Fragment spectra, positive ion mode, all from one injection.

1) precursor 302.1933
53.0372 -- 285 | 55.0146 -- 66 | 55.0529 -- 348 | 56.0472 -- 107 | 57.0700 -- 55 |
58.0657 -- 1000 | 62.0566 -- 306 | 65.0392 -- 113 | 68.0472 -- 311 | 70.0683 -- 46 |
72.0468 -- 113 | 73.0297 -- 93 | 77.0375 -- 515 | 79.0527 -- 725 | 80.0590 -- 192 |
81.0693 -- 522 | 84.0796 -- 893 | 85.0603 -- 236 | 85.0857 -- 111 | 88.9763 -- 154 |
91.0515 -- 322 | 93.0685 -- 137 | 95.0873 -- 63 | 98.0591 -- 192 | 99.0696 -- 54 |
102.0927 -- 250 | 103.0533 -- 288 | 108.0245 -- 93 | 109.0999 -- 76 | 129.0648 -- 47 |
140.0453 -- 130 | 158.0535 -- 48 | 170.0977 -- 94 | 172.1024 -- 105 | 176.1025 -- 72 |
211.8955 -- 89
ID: Likely formula C15H27NO5 ([M+H]+, ion C15H28NO5+). Eluted at 0.7 min.
Candidates for C15H27NO5 [M+H]+, with the chance of each: CC1(C)CC(OC(=O)CCC(=O)O)CC(C)(C)N1CCO, p=0.11; CC1(C)CC(O)CC(C)(C)N1CCOC(=O)CCC(=O)O, p=0.04; something else, p=0.85

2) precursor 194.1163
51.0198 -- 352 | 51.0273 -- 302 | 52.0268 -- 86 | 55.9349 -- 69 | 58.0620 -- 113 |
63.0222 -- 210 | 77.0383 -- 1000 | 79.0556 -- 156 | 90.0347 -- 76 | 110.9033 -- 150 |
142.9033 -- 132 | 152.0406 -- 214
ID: Composition C11H16NO2+; not identified further. A better scan would help confirm this. Eluted at 0.3 min.

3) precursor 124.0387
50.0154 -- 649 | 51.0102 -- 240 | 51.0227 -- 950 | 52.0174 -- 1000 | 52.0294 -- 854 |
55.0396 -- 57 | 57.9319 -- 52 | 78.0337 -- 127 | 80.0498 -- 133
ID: Assigned ions: 80.0498 C5H6N+, 52.0174 C3H2N+, 51.0227 C4H3+. Tentatively nicotinic acid, O=C(O)c1cccnc1 (C6H5NO2, [M+H]+). Eluted at 0.5 min.
Candidates for C6H5NO2 [M+H]+, with the chance of each: nicotinic acid, O=C(O)c1cccnc1, p=0.64; Isonicotinic acid, O=C(O)c1ccncc1, p=0.08; something else, p=0.28

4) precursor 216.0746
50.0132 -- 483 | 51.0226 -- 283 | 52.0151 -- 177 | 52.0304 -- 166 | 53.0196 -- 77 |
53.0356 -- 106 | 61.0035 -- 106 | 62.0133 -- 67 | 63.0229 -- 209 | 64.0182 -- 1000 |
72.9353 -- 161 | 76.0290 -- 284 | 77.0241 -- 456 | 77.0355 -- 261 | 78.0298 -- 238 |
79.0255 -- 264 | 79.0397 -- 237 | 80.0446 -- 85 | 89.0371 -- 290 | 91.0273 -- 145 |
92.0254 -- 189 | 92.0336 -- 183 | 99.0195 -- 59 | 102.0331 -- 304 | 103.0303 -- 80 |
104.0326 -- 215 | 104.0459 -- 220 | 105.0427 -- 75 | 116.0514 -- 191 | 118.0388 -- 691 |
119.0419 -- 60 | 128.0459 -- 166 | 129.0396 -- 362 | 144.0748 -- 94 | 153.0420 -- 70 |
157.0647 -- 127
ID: Likely formula C11H9N3O2 ([M+H]+, ion C11H10N3O2+). A better scan would help confirm this. Eluted at 0.7 min.

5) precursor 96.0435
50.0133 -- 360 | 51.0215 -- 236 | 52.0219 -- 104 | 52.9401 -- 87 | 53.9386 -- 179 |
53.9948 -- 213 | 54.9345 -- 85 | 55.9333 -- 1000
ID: Composition C5H6NO+; not identified further. A better scan would help confirm this. Some main peaks are unassigned, so the spectrum may be mixed. Eluted at 0.5 min.

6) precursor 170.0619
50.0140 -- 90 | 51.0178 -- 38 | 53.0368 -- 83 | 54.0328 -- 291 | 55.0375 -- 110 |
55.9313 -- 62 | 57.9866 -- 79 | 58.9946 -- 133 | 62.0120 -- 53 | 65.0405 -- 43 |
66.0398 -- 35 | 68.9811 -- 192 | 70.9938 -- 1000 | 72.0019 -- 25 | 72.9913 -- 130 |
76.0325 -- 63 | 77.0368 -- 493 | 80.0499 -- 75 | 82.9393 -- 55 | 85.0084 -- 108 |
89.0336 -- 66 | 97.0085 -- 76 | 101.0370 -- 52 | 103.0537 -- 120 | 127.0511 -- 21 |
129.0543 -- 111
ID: Likely formula C8H11NOS ([M+H]+, ion C8H12NOS+). Eluted at 0.8 min.

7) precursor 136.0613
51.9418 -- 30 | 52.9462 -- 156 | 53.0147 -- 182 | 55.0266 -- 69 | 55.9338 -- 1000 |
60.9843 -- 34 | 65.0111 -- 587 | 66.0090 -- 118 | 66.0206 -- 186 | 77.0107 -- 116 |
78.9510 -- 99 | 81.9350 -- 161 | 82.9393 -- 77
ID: Best ion formula, uncertain: C5H6N5+. Some main peaks are unassigned, so the spectrum may be mixed. Eluted at 0.5 min.

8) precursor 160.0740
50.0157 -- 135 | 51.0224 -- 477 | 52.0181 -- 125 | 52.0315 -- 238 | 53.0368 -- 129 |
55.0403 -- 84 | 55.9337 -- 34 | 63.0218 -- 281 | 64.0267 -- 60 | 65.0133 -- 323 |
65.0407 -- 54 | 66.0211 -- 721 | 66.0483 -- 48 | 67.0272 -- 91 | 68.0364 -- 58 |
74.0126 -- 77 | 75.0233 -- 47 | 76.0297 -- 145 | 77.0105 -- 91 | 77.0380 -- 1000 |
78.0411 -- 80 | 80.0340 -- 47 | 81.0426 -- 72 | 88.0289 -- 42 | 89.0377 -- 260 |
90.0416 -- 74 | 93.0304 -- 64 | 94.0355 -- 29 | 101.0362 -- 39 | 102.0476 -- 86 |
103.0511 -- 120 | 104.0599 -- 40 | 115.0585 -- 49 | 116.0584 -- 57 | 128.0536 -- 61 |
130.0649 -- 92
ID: Fragment formulas: 89.0377 C7H5+, 77.0380 C6H5+, 63.0218 C5H3+, 51.0224 C4H3+. Best ion formula, uncertain: C10H10NO+. Eluted at 0.6 min.

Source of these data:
Organism or sample type: Antarctic bacteria
Acquired on: Agilent QTOF
Preparation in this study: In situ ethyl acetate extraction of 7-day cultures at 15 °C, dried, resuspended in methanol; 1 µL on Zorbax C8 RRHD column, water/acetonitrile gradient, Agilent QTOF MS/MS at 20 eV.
Sample metadata: treatment: sodium nitroprusside (SNP); medium: IMA
Project: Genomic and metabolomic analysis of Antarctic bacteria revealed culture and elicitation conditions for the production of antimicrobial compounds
Keywords: Metabolome, Antarctic, Bacteria
